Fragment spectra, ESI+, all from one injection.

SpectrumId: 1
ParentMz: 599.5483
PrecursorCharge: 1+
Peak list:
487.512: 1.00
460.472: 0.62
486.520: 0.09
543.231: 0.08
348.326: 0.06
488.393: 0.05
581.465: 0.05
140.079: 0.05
Best ion formula, uncertain: C35H67N8+. This scan alone may not settle the call. Estimated probability 0.76. It comes off at 15.8 min.
Possible structures for C35H66N8 [M+H]+ (probability): CC(C)(C)CC(C)(C)Nc1nc2nc(n1)N(C1CC(C)(C)NC(C)(C)C1)CCCCCCN2C1CC(C)(C)NC(C)(C)C1: 0.18; Cc1nc(NC2CCCCC2)nc(N(CCCCCCN(C)C2CC(C)(C)NC(C)(C)C2)C2CC(C)(C)NC(C)(C)C2)n1: 0.04; other: 0.78

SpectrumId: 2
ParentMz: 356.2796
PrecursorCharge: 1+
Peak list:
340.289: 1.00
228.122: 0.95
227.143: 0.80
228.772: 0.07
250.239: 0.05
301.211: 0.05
Best ion formula, uncertain: C20H38NO4+. This scan alone may not settle the call. Some main peaks are unassigned, so the spectrum may be mixed. It comes off at 15.8 min.

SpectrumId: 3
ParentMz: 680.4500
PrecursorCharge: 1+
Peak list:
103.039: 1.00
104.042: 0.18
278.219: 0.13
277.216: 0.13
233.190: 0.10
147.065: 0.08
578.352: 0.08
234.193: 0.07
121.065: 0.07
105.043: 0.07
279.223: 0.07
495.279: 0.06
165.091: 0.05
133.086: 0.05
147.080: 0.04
Best ion formula, uncertain: C34H64NO12+. The selected precursor is its M+2 isotope peak. Estimated probability 0.62. It comes off at 15.8 min.

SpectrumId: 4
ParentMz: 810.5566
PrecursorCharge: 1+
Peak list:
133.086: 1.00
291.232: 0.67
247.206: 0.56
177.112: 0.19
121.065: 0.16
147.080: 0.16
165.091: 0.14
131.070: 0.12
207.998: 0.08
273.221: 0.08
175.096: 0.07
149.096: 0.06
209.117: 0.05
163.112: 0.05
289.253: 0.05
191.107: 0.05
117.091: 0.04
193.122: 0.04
Tentatively CCCCCCCCCc1ccc(OCCOCCOCCOCCOCCOCCOCCOCCOCCOCCOCCOCCOCCO)cc1 or a related isomer (C41H76O14, [M+NH4]+). Estimated probability 0.53. It comes off at 15.9 min.
Possible structures for C41H76O14 [M+NH4]+ (probability): CCCCCCCCCc1ccc(OCCOCCOCCOCCOCCOCCOCCOCCOCCOCCOCCOCCOCCO)cc1: 0.38; CCC(C)CCC(CC)c1ccc(OCCOCCOCCOCCOCCOCCOCCOCCOCCOCCOCCOCCOCCO)cc1: 0.06; CCCCCCC(C)(C)c1ccc(OCCOCCOCCOCCOCCOCCOCCOCCOCCOCCOCCOCCOCCO)cc1: 0.05; CCCCCC(C)(CC)c1ccc(OCCOCCOCCOCCOCCOCCOCCOCCOCCOCCOCCOCCOCCO)cc1: 0.04; other: 0.47
Annotated peaks: 291.232 C19H31O2+; 289.253 C20H33O+; 273.221 C19H29O+; 247.206 C17H27O+; 209.117 C12H17O3+; 193.122 C12H17O2+; 191.107 C12H15O2+; 177.112 C8H17O4+; 175.096 C8H15O4+; 165.091 C10H13O2+; 163.112 C11H15O+; 149.096 C10H13O+; 147.080 C10H11O+; 133.086 C6H13O3+; 131.070 C6H11O3+; 121.065 C8H9O+; 117.091 C6H13O2+

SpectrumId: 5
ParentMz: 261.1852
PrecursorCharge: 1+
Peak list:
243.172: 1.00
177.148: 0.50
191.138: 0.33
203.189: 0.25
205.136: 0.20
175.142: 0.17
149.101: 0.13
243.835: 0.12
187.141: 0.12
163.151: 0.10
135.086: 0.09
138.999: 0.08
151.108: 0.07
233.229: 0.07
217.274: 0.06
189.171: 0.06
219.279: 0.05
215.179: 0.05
Best ion formula, uncertain: C17H25O2+. Some main peaks are unassigned, so the spectrum may be mixed. It comes off at 15.9 min.

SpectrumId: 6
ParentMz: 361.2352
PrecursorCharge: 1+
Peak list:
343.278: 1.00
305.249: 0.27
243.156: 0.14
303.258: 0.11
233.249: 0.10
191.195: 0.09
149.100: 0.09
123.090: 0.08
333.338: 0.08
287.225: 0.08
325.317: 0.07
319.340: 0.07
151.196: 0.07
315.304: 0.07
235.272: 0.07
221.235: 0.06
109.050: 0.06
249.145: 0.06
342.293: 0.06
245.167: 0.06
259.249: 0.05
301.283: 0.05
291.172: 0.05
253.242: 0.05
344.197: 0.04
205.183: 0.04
Best ion formula, uncertain: C20H34NaO4+. Another ion of the same compound would help confirm this. It comes off at 15.9 min.

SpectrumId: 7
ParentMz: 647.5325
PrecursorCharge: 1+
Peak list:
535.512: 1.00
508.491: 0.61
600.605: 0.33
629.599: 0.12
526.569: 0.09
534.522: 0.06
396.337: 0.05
Likely inorganic or metal-containing ion. Estimated probability 0.80. It comes off at 16.0 min.

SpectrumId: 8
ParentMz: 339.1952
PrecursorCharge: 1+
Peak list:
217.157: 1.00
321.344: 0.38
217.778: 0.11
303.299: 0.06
Best ion formula, uncertain: C22H27O3+. Estimated probability 0.73. It comes off at 15.9 min.
Annotated peaks: 217.157 C15H21O+

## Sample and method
Source: Homo sapiens
Acquired on: LTQ Orbitrap Velos
Method: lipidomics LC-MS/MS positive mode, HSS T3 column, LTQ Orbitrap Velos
Time: 36 h
Material: primary human airway epithelial cells
Treatment: mock infection
Dataset: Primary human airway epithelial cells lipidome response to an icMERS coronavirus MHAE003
